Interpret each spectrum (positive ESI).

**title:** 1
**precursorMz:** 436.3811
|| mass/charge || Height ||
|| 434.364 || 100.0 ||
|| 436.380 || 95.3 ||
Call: Tentative composition C27H50NO3+. A better scan would help confirm this. Observed at 9.9 min.

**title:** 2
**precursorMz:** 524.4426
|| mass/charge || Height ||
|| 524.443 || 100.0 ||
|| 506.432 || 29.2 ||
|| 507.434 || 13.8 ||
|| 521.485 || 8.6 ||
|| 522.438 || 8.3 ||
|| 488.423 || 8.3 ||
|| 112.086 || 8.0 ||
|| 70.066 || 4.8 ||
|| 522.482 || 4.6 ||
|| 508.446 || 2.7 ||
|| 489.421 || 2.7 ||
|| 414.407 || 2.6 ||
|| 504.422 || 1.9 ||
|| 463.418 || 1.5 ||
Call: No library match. Formula candidates: C30H58N3O4+ (59% of fragment height). Top candidate: [M+H]+ of C30H57N3O4. Under C30H58N3O4+: peaks explained: 506.432 C30H56N3O3+, 488.423 C30H54N3O2+, 112.086 C5H10N3+, 70.066 C4H8N+. Neutral losses: H2O to 506.432, 2 H2O to 488.423. Observed at 9.0 min.

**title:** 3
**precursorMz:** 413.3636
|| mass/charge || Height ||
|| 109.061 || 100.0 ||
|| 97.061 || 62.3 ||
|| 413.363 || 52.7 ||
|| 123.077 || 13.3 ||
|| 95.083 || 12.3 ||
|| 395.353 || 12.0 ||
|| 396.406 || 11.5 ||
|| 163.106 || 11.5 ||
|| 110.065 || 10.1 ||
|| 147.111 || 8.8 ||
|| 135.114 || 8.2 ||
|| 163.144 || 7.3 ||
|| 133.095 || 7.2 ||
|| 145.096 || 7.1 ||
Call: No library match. No formula scored well. Neutral losses: H2O to 395.353. Small ions: 163.106 C6H15N2O3+. Observed at 10.8 min.

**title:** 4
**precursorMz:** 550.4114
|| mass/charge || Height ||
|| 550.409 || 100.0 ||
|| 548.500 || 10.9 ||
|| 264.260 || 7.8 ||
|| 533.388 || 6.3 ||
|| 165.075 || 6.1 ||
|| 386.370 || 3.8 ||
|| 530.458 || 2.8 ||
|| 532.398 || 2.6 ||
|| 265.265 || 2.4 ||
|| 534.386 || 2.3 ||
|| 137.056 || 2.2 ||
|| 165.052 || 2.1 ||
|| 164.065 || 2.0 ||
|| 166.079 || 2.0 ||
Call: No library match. No formula scored well. Neutral losses: NH3 to 533.388, H2O to 532.398. Observed at 11.0 min.

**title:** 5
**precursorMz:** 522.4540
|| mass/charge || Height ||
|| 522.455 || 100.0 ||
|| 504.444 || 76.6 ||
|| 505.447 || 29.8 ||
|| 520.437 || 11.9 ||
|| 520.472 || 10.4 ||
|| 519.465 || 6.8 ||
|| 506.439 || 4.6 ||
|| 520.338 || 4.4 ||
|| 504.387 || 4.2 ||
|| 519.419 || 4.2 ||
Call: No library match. Formula candidates: C32H60NO4+ (45% of fragment height). Top candidate: [M+H]+ of C32H59NO4. Neutral losses: H2O to 504.444. Observed at 11.3 min.

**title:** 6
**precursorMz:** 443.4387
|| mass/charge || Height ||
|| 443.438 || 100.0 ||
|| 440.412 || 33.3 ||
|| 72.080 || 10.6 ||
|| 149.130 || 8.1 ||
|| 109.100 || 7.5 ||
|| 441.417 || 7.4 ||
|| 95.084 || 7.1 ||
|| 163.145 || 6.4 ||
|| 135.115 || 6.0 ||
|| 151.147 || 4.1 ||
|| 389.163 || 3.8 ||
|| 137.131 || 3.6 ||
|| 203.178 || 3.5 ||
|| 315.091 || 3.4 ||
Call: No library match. Formula candidates: C30H55N2+ (76% of fragment height). Small ions: 72.080 C4H10N+. Observed at 9.2 min.

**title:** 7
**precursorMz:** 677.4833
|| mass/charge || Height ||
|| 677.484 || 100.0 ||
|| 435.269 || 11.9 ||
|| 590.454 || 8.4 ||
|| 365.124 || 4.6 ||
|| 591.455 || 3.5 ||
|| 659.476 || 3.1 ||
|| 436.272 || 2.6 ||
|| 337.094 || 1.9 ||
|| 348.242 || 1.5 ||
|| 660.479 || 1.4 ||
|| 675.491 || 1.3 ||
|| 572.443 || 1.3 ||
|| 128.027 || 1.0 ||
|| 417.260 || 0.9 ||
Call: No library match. Formula candidates: C35H70N2O8P+ (92% of fragment height). Neutral losses: H2O to 659.476. Observed at 10.3 min.

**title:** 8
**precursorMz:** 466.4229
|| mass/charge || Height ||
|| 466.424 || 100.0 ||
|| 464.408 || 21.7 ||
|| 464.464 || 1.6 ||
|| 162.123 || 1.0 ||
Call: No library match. Formula candidates: C29H56NO3+ (76% of fragment height). Observed at 10.6 min.

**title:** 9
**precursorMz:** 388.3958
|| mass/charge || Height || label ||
|| 368.391 || 100.0 ||  ||
|| 338.381 || 50.5 || C23H48N+ (C4H2 lost) ||
|| 371.370 || 42.0 || C27H47+ (NH3 lost) ||
|| 109.101 || 40.2 || C8H13+ ||
|| 149.134 || 37.0 || C11H17+ ||
|| 135.118 || 33.9 || C10H15+ ||
|| 163.150 || 33.9 ||  ||
|| 95.086 || 29.1 || C7H11+ ||
|| 369.395 || 27.5 ||  ||
|| 123.117 || 25.7 || C9H15+ ||
|| 350.382 || 23.9 || C24H48N+ (C3H2 lost) ||
|| 121.102 || 23.8 || C9H13+ ||
|| 81.071 || 18.6 || C6H9+ ||
|| 203.180 || 16.8 || C15H23+ (C12H27N lost) ||
Call: Tentative composition C27H50N+. A better scan would help confirm this. Observed at 8.6 min.

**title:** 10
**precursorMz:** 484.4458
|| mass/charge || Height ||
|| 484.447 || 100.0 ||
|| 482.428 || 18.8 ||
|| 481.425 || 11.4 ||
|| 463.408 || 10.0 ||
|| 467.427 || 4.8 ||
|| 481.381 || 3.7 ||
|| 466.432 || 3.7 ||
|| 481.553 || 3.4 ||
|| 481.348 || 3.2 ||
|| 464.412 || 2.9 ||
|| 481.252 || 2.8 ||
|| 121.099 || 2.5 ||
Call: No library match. Formula candidates: C28H58N3O3+ (50% of fragment height). Neutral losses: H2O to 466.432. Observed at 9.1 min.

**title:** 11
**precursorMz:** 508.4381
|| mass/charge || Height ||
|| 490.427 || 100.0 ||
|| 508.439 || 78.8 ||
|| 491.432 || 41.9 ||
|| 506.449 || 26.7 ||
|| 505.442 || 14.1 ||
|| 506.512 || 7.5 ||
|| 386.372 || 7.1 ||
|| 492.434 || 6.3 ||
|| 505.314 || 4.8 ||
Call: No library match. Formula candidates: C31H58NO4+ (49% of fragment height). Top candidate: [M+H]+ of C31H57NO4. Neutral losses: H2O to 490.427. Observed at 11.1 min.

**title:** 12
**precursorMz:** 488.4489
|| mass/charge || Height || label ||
|| 488.450 || 100.0 || precursor ||
|| 486.434 || 36.0 ||  ||
|| 118.088 || 24.6 || C5H12NO2+ ||
|| 149.133 || 24.0 || C11H17+ ||
|| 371.371 || 22.1 || C27H47+ (C5H11NO2 lost) ||
|| 163.149 || 14.5 || C12H19+ ||
|| 109.102 || 13.8 || C8H13+ ||
|| 135.118 || 13.7 || C10H15+ ||
|| 95.086 || 13.2 || C7H11+ ||
|| 203.182 || 9.0 || C15H23+ ||
|| 372.373 || 7.8 ||  ||
|| 123.119 || 7.8 ||  ||
|| 72.082 || 7.3 || C4H10N+ ||
|| 189.165 || 7.3 || C14H21+ ||
Call: Composition C32H58NO2+; not identified further. Likely class: Steroids and steroid derivatives. Observed at 8.6 min.

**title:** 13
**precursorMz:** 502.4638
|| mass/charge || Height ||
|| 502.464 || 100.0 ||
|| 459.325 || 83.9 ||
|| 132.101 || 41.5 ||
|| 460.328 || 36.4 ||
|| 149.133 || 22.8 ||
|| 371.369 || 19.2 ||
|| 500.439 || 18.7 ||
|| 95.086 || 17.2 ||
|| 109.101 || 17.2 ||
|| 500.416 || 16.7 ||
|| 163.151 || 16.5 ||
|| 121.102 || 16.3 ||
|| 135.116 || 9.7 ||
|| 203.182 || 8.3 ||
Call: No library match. No formula scored well. Small ions: 149.133 C11H17+, 121.102 C9H13+, 95.086 C7H11+. Observed at 8.8 min.

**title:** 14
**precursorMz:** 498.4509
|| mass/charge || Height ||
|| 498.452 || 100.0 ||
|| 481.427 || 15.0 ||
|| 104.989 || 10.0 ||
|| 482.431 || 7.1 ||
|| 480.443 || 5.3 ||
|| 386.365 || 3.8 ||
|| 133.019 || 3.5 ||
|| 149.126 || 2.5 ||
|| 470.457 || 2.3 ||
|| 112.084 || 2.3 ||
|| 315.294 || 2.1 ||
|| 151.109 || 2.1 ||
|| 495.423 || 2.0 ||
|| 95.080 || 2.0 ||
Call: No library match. No formula scored well. Neutral losses: NH3 to 481.427, H2O to 480.443, CO to 470.457. Observed at 10.9 min.

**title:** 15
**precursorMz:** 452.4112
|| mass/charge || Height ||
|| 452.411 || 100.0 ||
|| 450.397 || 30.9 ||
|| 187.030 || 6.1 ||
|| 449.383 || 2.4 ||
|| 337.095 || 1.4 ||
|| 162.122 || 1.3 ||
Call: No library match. Formula candidates: C28H54NO3+ (55% of fragment height). Observed at 10.0 min.

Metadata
Species: Homo sapiens
Mass spectrometer: impact
Sample: method: C18 reverse phase, positive ESI, Bruker Maxis Impact; clinical group: type 1 diabetes; extract: methanol-water (1:1); material: feces
Study: SEED Grants - - Fecal
Accession: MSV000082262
